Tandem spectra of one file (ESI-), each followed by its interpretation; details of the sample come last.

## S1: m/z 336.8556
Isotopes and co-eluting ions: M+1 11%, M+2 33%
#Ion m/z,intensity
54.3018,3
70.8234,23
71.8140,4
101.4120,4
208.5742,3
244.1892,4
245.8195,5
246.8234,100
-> Likely inorganic or metal-containing ion. This scan alone may not settle the call. Confidence 0.78. tR 35.8 min. Energy setting: 21.5.

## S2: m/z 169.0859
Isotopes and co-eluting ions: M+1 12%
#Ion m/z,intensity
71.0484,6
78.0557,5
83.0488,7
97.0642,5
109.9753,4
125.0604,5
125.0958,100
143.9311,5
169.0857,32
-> Neutral losses: CO2 to 125.0958. tR 35.8 min. Energy setting: 21.5.

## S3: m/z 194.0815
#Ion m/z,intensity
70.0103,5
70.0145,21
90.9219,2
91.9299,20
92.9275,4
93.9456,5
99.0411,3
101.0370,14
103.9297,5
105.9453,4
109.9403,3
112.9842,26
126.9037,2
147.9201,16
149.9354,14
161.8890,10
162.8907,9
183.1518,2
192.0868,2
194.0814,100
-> Likely inorganic or metal-containing ion. This scan alone may not settle the call. Confidence 0.78. The spectrum may be mixed. tR 35.8 min. Energy setting: 21.5.

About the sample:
Species: Solanum lycopersicum
Acquired on: Thermo Q Exactive Plus Orbitrap
This injection: treatment: hypoxia (48 h waterlogging); extract: isopropanol/chloroform/methanol lipid extraction; method: C30 reversed phase, negative mode; material: roots; strain: Moneymaker; chromatography: Reversed phase; Thermo Accucore C30 (150 x 2.1mm,2.6um)
Data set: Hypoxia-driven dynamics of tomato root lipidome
